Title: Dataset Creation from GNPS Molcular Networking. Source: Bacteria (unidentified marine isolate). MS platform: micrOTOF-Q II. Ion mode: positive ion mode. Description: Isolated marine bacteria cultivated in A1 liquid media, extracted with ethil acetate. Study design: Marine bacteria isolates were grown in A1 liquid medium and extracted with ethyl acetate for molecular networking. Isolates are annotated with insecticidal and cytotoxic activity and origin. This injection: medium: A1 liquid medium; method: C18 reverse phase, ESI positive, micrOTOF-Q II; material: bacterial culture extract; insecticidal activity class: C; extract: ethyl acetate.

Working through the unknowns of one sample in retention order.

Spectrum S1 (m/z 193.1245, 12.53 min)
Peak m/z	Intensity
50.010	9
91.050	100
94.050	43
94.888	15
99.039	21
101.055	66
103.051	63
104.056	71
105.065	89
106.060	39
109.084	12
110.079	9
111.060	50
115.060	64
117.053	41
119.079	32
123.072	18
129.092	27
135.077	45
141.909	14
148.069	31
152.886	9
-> No confident match or formula.

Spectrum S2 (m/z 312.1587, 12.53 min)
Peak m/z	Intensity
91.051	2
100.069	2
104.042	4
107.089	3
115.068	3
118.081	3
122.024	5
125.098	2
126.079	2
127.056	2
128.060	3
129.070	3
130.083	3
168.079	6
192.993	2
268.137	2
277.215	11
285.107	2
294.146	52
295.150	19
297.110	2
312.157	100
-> Ion formula probably C19H22NO3+.
Peaks: 122.024 = C6H4NO2+; 129.070 = C10H9+; 168.079 = C12H10N+; 294.146 = C19H20NO2+ (loss of H2O); 312.157 = C19H22NO3+ (precursor)

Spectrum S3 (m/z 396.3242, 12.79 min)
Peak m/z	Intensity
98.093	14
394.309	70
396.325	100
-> The ion is C27H42NO+. A better scan would help confirm this.

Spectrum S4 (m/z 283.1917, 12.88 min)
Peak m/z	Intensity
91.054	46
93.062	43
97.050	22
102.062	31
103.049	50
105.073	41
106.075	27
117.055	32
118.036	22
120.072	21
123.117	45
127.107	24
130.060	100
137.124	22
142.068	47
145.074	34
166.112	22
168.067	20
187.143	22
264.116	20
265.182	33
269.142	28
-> Mass differences fit H2O to 265.182. Low-mass fragments fit 123.117 C9H15+.

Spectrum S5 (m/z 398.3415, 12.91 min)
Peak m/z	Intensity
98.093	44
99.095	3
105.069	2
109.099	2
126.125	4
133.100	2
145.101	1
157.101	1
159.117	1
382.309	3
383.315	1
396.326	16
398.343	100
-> The ion is C27H44NO+.

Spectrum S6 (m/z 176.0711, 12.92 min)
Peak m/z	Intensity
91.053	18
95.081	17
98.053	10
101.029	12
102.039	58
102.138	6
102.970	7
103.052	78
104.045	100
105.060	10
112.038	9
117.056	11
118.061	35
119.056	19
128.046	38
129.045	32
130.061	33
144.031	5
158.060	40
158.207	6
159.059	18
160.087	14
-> Likely formula C10H9NO2 ([M+H]+, ion C10H10NO2+). Some main peaks are unassigned, so the spectrum may be mixed.

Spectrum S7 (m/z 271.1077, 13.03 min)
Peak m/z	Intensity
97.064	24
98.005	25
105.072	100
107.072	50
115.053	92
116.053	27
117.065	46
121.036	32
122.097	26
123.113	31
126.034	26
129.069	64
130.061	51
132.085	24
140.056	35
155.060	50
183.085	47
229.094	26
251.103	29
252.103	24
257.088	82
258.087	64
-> Low-mass fragments fit 122.097 C8H12N+.

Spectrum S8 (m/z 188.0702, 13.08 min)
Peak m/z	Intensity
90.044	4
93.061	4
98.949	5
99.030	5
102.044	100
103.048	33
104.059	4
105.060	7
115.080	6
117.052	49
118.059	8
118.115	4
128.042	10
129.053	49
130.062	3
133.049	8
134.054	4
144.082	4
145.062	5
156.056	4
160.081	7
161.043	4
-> Ion formula probably C11H10NO2+. This spectrum alone may not be enough to confirm it. Some main peaks are unassigned, so the spectrum may be mixed.

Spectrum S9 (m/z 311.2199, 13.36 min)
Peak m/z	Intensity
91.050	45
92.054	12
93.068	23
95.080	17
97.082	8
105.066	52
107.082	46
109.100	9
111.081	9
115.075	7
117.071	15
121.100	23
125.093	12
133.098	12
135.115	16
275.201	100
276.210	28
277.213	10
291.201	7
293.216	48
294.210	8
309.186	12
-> Ion formula probably C18H31O4+. Some main peaks are unassigned, so the spectrum may be mixed.

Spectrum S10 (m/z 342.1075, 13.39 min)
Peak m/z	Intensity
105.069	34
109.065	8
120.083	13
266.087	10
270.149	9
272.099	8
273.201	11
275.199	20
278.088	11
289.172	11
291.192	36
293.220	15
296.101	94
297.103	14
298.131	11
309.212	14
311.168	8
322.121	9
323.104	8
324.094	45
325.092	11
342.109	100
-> Mass differences fit H2O to 324.094, CH2O2 to 296.101, CH2O2 + H2O to 278.088.

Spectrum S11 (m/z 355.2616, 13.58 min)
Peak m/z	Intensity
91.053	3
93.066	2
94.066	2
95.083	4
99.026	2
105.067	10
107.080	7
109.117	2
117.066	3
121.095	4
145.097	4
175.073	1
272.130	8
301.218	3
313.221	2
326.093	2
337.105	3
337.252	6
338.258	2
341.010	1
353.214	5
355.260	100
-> The ion is C24H35O2+. Another ion of the same compound would help confirm this.

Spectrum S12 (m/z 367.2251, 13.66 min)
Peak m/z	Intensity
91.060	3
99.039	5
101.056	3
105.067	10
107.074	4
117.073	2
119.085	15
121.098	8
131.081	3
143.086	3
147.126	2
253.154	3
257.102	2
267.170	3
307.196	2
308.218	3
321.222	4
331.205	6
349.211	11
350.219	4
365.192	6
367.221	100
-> Ion formula probably C24H31O3+.

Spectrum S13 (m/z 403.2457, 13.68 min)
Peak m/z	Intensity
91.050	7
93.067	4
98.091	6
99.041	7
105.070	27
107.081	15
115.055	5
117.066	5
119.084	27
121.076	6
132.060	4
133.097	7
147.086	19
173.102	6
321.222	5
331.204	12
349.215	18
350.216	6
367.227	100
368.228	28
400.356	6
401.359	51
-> Ion formula probably C24H35O5+.
Peaks: 105.070 = C8H9+; 115.055 = C9H7+; 119.084 = C9H11+; 321.222 = C23H29O+ (loss of CH6O4); 331.204 = C24H27O+ (loss of H8O4); 349.215 = C24H29O2+ (loss of 3 H2O); 367.227 = C24H31O3+ (loss of 2 H2O)

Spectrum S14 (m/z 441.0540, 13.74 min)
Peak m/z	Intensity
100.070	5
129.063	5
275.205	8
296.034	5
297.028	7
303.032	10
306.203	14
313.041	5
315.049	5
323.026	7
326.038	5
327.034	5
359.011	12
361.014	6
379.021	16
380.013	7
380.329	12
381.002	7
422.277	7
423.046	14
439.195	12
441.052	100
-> C18H12ClF3N4O4, seen as [M+H]+; assigned to Delafloxacin, Nc1nc(-n2cc(C(=O)O)c(=O)c3cc(F)c(N4CC(O)C4)c(Cl)c32)c(F)cc1F.

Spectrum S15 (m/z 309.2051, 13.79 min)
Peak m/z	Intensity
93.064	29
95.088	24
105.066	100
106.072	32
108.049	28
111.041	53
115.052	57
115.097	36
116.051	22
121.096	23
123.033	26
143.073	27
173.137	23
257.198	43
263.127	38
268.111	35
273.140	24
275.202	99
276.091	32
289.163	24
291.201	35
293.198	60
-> Unknown.

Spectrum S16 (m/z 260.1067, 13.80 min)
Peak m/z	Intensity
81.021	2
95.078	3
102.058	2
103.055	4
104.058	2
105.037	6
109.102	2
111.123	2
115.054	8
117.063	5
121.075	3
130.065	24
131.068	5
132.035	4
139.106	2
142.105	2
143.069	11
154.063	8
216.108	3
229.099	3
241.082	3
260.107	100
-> Formula candidates: C10H18N3O3S+ (72% of fragment height). Low-mass fragments fit 130.065 C9H8N+, 109.102 C8H13+.

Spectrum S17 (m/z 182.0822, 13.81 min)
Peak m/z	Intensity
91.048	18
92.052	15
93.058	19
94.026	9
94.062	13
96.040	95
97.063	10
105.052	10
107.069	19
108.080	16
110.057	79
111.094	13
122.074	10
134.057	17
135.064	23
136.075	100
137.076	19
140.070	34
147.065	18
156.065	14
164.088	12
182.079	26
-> Ion formula probably C9H12NO3+. Some main peaks are unassigned, so the spectrum may be mixed.

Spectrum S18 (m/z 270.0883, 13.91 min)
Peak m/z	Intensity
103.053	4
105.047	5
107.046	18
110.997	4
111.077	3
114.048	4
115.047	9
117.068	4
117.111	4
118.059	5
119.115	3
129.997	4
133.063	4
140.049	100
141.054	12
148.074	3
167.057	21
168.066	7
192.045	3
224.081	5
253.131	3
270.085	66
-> Ion formula probably C14H12N3O3+.
Peaks: 103.053 = C8H7+; 117.068 = C9H9+; 140.049 = C10H6N+; 224.081 = C13H10N3O+ (loss of CH2O2); 270.085 = C14H12N3O3+ (precursor)

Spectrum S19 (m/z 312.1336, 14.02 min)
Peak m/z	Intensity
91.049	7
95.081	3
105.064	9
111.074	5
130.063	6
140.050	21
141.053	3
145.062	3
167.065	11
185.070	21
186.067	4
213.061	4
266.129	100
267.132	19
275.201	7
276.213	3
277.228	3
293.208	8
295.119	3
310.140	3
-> Likely formula C17H17N3O3 ([M+H]+, ion C17H18N3O3+).
Peaks: 91.049 = C2H7N2O2+; 105.064 = C3H9N2O2+; 130.063 = C9H8N+; 140.050 = C10H6N+; 185.070 = C11H9N2O+; 266.129 = C16H16N3O+ (loss of CH2O2)

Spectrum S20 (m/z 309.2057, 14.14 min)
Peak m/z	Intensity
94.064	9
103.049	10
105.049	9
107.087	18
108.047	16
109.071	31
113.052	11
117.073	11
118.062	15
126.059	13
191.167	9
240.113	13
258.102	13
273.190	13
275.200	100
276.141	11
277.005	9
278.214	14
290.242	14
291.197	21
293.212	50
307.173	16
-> Ion formula probably C18H29O4+.

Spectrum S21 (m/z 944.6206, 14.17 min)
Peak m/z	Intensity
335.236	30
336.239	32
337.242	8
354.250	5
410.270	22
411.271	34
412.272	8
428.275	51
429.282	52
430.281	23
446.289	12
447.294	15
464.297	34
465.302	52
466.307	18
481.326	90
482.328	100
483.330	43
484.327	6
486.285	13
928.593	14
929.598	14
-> Likely formula C26H41NO6 ([2M+NH4]+, ion C52H86N3O12+). Another ion of the same compound would help confirm this.
Peaks: 335.236 = C24H31O+; 928.593 = C51H82N3O12+ (loss of CH4)

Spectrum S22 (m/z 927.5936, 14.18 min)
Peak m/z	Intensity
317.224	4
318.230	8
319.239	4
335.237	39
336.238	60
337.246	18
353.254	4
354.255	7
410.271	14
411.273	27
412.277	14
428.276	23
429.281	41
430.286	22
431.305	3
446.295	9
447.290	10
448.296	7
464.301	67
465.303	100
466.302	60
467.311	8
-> Likely formula C26H41NO6 ([2M+H]+, ion C52H83N2O12+). Another ion of the same compound would help confirm this.
Peaks: 335.237 = C24H31O+; 336.238 = C16H34NO6+; 337.246 = C19H33N2O3+; 428.276 = C26H38NO4+; 448.296 = C33H38N+
